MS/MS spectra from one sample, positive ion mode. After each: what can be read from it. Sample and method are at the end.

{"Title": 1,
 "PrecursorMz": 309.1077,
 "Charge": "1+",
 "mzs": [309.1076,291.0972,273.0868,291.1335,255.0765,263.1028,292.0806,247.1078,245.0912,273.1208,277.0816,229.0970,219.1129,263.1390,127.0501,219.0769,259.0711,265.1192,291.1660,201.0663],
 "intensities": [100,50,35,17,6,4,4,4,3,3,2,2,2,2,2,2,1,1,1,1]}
Likely formula C14H16N2O6 ([M+H]+, ion C14H17N2O6+). Eluted at 1.5 min.
Peaks: m/z 245.0912 C13H13N2O3+ (CH2O2 + H2O lost); m/z 247.1078 C13H15N2O3+ (CH2O3 lost); m/z 255.0765 C14H11N2O3+ (3 H2O lost); m/z 263.1028 C13H15N2O4+ (CH2O2 lost); m/z 273.0868 C14H13N2O4+ (2 H2O lost); m/z 277.0816 C13H13N2O5+ (CH4O lost); m/z 291.0972 C14H15N2O5+ (H2O lost); m/z 292.0806 C14H14NO6+ (NH3 lost); m/z 309.1076 C14H17N2O6+ precursor

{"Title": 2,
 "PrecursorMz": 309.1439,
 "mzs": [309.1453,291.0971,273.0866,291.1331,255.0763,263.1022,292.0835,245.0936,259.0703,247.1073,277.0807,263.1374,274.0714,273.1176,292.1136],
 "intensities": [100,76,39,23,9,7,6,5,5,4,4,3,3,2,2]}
Tentative composition C15H21N2O5+. This scan alone may not settle the call. Eluted at 1.6 min.

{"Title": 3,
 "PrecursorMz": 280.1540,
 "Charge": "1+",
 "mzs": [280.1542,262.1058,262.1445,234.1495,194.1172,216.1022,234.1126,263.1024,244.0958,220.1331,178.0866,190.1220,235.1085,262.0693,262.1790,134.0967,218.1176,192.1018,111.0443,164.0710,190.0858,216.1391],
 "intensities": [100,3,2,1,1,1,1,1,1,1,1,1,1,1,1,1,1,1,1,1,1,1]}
Ion formula C15H22NO4+; adduct and structure open. Eluted at 1.6 min.
Peaks: m/z 111.0443 C6H7O2+; m/z 134.0967 C9H12N+; m/z 164.0710 C9H10NO2+; m/z 178.0866 C10H12NO2+; m/z 190.0858 C11H12NO2+ (C4H10O2 lost); m/z 190.1220 C12H16NO+ (C3H6O3 lost); m/z 192.1018 C11H14NO2+ (C4H8O2 lost); m/z 194.1172 C11H16NO2+ (C4H6O2 lost); m/z 216.1022 C13H14NO2+ (C2H8O2 lost); m/z 216.1391 C14H18NO+ (CH2O2 + H2O lost); m/z 218.1176 C13H16NO2+ (C2H6O2 lost); m/z 220.1331 C13H18NO2+ (C2H4O2 lost); m/z 234.1126 C13H16NO3+ (C2H6O lost); m/z 234.1495 C14H20NO2+ (CH2O2 lost); m/z 262.1445 C15H20NO3+ (H2O lost); m/z 280.1542 C15H22NO4+ precursor

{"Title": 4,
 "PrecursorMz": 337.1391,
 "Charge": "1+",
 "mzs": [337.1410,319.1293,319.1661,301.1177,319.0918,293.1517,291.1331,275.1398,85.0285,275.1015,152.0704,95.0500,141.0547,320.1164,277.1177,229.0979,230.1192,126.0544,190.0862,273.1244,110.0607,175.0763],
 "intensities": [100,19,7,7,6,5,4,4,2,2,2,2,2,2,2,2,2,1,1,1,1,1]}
Tentative composition C16H21N2O6+. Eluted at 1.6 min.
Peaks: m/z 85.0285 C4H5O2+; m/z 95.0500 C6H7O+; m/z 110.0607 C6H8NO+; m/z 126.0544 C6H8NO2+; m/z 141.0547 C7H9O3+; m/z 152.0704 C8H10NO2+; m/z 175.0763 C11H11O2+; m/z 190.0862 C11H12NO2+; m/z 229.0979 C13H13N2O2+; m/z 273.1244 C15H17N2O3+ (CH2O2 + H2O lost); m/z 275.1398 C15H19N2O3+ (CH2O3 lost); m/z 277.1177 C14H17N2O4+ (C2H4O2 lost); m/z 291.1331 C15H19N2O4+ (CH2O2 lost); m/z 301.1177 C16H17N2O4+ (2 H2O lost); m/z 319.1293 C16H19N2O5+ (H2O lost); m/z 337.1410 C16H21N2O6+ precursor

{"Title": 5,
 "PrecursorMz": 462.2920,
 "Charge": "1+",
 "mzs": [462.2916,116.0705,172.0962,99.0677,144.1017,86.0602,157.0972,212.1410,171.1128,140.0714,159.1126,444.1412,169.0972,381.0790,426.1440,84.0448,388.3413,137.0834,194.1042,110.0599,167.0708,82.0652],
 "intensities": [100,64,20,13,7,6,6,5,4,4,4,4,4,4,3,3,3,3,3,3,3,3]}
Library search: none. Formula: undetermined. Low-mass fragments fit 171.1128 C8H15N2O2+, 169.0972 C8H13N2O2+, 159.1126 C7H15N2O2+, 144.1017 C7H14NO2+, 116.0705 C5H10NO2+, 86.0602 C4H8NO+, 84.0448 C4H6NO+. Eluted at 1.6 min.

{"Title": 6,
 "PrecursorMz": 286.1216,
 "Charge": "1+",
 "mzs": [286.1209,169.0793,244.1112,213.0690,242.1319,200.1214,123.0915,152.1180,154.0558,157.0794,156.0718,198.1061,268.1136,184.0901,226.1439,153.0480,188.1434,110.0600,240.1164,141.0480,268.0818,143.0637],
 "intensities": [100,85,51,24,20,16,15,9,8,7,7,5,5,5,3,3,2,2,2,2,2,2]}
Likely formula C12H19N3O3S ([M+H]+, ion C12H20N3O3S+). Eluted at 1.7 min.
Ranked candidates for C12H19N3O3S [M+H]+: 20% CSc1c(CC(C(=O)[O-])N(C)C(C)=O)[n+](C)cn1C (in silico); 80% other
Peaks: m/z 123.0915 C7H11N2+; m/z 152.1180 C8H14N3+; m/z 157.0794 C7H13N2S+; m/z 169.0793 C8H13N2S+; m/z 184.0901 C8H14N3S+; m/z 198.1061 C9H16N3S+ (C3H4O3 lost); m/z 200.1214 C9H18N3S+ (C3H2O3 lost); m/z 213.0690 C9H13N2O2S+ (C3H7NO lost); m/z 242.1319 C11H20N3OS+ (CO2 lost); m/z 244.1112 C10H18N3O2S+ (C2H2O lost); m/z 286.1209 C12H20N3O3S+ precursor

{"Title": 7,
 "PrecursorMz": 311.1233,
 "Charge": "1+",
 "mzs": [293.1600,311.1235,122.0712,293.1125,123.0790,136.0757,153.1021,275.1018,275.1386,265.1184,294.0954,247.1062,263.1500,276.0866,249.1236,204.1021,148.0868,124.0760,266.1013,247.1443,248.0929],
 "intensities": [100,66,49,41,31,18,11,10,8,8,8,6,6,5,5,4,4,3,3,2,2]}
Likely formula C14H18N2O6 ([M+H]+, ion C14H19N2O6+). Eluted at 1.8 min.

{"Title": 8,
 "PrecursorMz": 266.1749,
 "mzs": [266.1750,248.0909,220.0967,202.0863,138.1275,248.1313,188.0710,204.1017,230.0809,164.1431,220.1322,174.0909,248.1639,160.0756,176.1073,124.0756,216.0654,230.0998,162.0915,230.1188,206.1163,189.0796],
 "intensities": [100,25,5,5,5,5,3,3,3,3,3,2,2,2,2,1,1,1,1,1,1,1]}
Ion formula C15H24NO3+; adduct and structure open. This scan alone may not settle the call. Eluted at 1.8 min.

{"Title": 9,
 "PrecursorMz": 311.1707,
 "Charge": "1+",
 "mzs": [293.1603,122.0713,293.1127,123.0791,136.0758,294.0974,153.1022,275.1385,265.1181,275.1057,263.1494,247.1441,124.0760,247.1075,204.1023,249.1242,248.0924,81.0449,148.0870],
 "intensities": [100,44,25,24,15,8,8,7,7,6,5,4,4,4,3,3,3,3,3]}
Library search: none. Tentative formulas, best first: C14H23N4O4+ 0.68. If right, neutral C14H22N4O4, [M+H]+. If C14H23N4O4+: main product ions: 293.1603 C14H21N4O3+, 265.1181 C13H17N2O4+, 263.1494 C13H19N4O2+, 153.1022 C8H13N2O+, 136.0758 C8H10NO+, 122.0713 C6H8N3+. Neutral losses: H2O to 293.1603. Eluted at 1.8 min.

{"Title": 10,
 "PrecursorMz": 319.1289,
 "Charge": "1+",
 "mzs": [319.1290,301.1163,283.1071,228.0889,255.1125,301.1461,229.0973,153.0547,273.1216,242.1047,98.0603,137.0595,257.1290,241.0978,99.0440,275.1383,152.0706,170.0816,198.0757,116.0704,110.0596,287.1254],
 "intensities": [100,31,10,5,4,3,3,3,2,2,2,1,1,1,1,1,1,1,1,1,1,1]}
Likely formula C16H18N2O5 ([M+H]+, ion C16H19N2O5+). Eluted at 1.8 min.

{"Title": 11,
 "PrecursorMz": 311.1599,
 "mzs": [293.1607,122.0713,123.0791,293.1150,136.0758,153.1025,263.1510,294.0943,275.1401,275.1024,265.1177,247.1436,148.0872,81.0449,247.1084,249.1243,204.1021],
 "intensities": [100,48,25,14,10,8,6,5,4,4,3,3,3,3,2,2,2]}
Reads as metal adduct ion. Eluted at 1.9 min.

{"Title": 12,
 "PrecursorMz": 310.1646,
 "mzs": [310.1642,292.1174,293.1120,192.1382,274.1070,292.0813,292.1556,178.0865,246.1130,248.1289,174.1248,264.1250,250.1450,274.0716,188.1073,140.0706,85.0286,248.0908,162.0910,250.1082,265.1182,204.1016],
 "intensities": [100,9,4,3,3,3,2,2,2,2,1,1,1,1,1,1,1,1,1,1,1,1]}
Tentative composition C16H24NO5+. Eluted at 1.9 min.

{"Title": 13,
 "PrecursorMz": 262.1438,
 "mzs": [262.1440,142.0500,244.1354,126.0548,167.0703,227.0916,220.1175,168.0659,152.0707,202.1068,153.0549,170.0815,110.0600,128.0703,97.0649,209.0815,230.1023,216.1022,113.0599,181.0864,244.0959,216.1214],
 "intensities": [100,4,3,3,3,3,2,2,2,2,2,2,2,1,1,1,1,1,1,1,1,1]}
Tentative composition C15H20NO3+. Eluted at 2.0 min.
Peaks: m/z 97.0649 C6H9O+; m/z 110.0600 C6H8NO+; m/z 113.0599 C6H9O2+; m/z 126.0548 C6H8NO2+; m/z 128.0703 C6H10NO2+; m/z 142.0500 C6H8NO3+; m/z 152.0707 C8H10NO2+; m/z 153.0549 C8H9O3+; m/z 167.0703 C9H11O3+ (C6H9N lost); m/z 168.0659 C8H10NO3+ (C7H10 lost); m/z 170.0815 C8H12NO3+ (C7H8 lost); m/z 181.0864 C10H13O3+ (C5H7N lost); m/z 216.1022 C13H14NO2+ (C2H6O lost); m/z 262.1440 C15H20NO3+ precursor

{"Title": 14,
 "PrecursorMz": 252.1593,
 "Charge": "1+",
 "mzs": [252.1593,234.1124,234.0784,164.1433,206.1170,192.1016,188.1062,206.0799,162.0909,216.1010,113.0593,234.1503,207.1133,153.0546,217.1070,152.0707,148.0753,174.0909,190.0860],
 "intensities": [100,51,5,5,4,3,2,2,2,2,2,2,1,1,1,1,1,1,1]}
Tentative composition C14H22NO3+. The call may need more than this one scan. Eluted at 2.1 min.

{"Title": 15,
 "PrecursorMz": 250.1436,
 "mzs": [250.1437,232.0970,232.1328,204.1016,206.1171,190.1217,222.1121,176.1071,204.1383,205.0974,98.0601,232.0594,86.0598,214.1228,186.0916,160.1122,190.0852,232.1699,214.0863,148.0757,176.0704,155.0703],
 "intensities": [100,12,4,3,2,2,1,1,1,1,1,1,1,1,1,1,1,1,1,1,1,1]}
Ion formula C14H20NO3+; adduct and structure open. Eluted at 2.1 min.

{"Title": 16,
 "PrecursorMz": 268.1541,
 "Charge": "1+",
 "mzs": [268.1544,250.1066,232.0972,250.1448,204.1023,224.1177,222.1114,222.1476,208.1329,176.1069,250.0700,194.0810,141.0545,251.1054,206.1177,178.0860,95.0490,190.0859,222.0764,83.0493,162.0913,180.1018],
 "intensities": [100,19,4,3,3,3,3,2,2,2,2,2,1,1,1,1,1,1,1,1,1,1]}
Ion formula C14H22NO4+; adduct and structure open. Eluted at 2.1 min.

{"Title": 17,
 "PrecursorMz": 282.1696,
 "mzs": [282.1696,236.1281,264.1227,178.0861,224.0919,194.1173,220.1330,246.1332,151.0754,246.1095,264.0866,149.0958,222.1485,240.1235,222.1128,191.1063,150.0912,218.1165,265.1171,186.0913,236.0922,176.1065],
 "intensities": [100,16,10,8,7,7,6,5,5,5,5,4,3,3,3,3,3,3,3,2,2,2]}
Likely formula C15H23NO4 ([M+H]+, ion C15H24NO4+). Eluted at 2.1 min.
Peaks: m/z 149.0958 C10H13O+; m/z 150.0912 C9H12NO+; m/z 151.0754 C9H11O2+; m/z 176.1065 C11H14NO+; m/z 178.0861 C10H12NO2+; m/z 186.0913 C12H12NO+ (C3H12O3 lost); m/z 191.1063 C12H15O2+ (C3H9NO2 lost); m/z 194.1173 C11H16NO2+ (C4H8O2 lost); m/z 220.1330 C13H18NO2+ (C2H6O2 lost); m/z 222.1128 C12H16NO3+ (C3H8O lost); m/z 222.1485 C13H20NO2+ (C2H4O2 lost); m/z 224.0919 C11H14NO4+ (C4H10 lost); m/z 236.1281 C13H18NO3+ (C2H6O lost); m/z 240.1235 C12H18NO4+ (C3H6 lost); m/z 282.1696 C15H24NO4+ precursor

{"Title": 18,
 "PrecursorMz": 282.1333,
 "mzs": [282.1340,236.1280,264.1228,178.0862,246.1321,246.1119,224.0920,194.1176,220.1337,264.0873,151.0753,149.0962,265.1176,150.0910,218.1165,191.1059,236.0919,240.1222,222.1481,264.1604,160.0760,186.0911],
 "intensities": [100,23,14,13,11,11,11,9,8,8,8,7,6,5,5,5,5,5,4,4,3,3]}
[M+H]+ of C14H19NO5; a weak lead is CC(=O)CC(C)NC(Cc1ccc(O)c(O)c1)C(=O)O or something close to it. Eluted at 2.1 min.
Ranked candidates for C14H19NO5 [M+H]+: 24% CC(=O)CC(C)NC(Cc1ccc(O)c(O)c1)C(=O)O; 76% other
Peaks: m/z 149.0962 C10H13O+; m/z 150.0910 C9H12NO+; m/z 151.0753 C9H11O2+; m/z 160.0760 C10H10NO+; m/z 178.0862 C10H12NO2+; m/z 186.0911 C12H12NO+ (C2H8O4 lost); m/z 191.1059 C12H15O2+ (C2H5NO3 lost); m/z 194.1176 C11H16NO2+ (C3H4O3 lost); m/z 220.1337 C13H18NO2+ (CH2O3 lost); m/z 224.0920 C11H14NO4+ (C3H6O lost); m/z 236.0919 C12H14NO4+ (C2H6O lost); m/z 236.1280 C13H18NO3+ (CH2O2 lost); m/z 240.1222 C12H18NO4+ (C2H2O lost); m/z 246.1119 C14H16NO3+ (2 H2O lost); m/z 264.1228 C14H18NO4+ (H2O lost); m/z 282.1340 C14H20NO5+ precursor

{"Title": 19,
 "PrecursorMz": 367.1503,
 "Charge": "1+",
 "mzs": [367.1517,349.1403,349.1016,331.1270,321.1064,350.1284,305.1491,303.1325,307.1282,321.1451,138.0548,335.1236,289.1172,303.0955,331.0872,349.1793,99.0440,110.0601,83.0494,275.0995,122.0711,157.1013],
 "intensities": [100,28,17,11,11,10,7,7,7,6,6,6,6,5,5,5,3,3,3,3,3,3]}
Tentative composition C17H23N2O7+. This scan alone may not settle the call. Eluted at 2.1 min.
Peaks: m/z 83.0494 C5H7O+; m/z 99.0440 C5H7O2+; m/z 110.0601 C6H8NO+; m/z 138.0548 C7H8NO2+; m/z 275.0995 C11H17NO7+•; m/z 289.1172 C15H17N2O4+ (C2H6O3 lost); m/z 303.1325 C13H21NO7+•; m/z 305.1491 C16H21N2O4+ (CH2O3 lost); m/z 307.1282 C15H19N2O5+ (C2H4O2 lost); m/z 321.1451 C16H21N2O5+ (CH2O2 lost); m/z 335.1236 C16H19N2O6+ (CH4O lost); m/z 349.1403 C17H21N2O6+ (H2O lost); m/z 367.1517 C17H23N2O7+ precursor

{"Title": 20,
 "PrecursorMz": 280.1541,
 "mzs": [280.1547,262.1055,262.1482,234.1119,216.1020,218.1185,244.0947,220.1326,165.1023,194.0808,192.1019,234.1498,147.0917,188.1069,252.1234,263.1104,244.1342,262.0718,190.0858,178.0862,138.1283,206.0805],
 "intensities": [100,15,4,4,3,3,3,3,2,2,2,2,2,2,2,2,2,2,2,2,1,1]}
Tentative composition C15H22NO4+. Eluted at 2.1 min.

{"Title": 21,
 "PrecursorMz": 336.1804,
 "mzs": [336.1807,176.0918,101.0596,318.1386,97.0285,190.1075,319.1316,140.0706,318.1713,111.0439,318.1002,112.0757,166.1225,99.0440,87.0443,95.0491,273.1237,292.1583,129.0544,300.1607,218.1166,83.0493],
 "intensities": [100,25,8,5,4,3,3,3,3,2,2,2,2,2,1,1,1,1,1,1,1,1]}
Tentative composition C18H26NO5+. This scan alone may not settle the call. Eluted at 2.1 min.
Peaks: m/z 87.0443 C4H7O2+; m/z 97.0285 C5H5O2+; m/z 99.0440 C5H7O2+; m/z 101.0596 C5H9O2+; m/z 111.0439 C6H7O2+; m/z 112.0757 C6H10NO+; m/z 140.0706 C7H10NO2+; m/z 166.1225 C10H16NO+; m/z 176.0918 C7H14NO4+; m/z 190.1075 C8H16NO4+; m/z 318.1713 C18H24NO4+ (H2O lost); m/z 336.1807 C18H26NO5+ precursor

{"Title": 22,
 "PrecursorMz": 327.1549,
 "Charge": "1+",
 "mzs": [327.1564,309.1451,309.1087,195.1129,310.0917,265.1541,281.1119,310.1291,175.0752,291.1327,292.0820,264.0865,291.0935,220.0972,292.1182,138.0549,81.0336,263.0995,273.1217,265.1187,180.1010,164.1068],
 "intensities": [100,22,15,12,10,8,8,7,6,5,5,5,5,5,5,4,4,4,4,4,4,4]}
Tentative composition C15H23N2O6+. Eluted at 2.2 min.
Peaks: m/z 81.0336 C5H5O+; m/z 138.0549 C7H8NO2+; m/z 164.1068 C10H14NO+; m/z 175.0752 C11H11O2+; m/z 180.1010 C10H14NO2+; m/z 195.1129 C10H15N2O2+; m/z 220.0972 C12H14NO3+; m/z 264.0865 C13H14NO5+ (C2H9NO lost); m/z 265.1187 C13H17N2O4+ (C2H6O2 lost); m/z 265.1541 C14H21N2O3+ (CH2O3 lost); m/z 273.1217 C12H19NO6+•; m/z 292.1182 C15H18NO5+ (H2O + NH3 lost); m/z 309.1451 C15H21N2O5+ (H2O lost); m/z 310.1291 C15H20NO6+ (NH3 lost); m/z 327.1564 C15H23N2O6+ precursor

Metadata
Source given for the study: environmental samples
Acquired on: Q Exactive
Study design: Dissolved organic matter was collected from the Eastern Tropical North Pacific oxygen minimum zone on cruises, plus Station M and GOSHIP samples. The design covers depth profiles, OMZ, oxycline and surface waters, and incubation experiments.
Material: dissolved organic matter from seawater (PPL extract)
Extract: solid phase extraction (PPL), methanol
Method: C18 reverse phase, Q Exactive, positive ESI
Project: Lab ETNP 2017 and 2018
Accession: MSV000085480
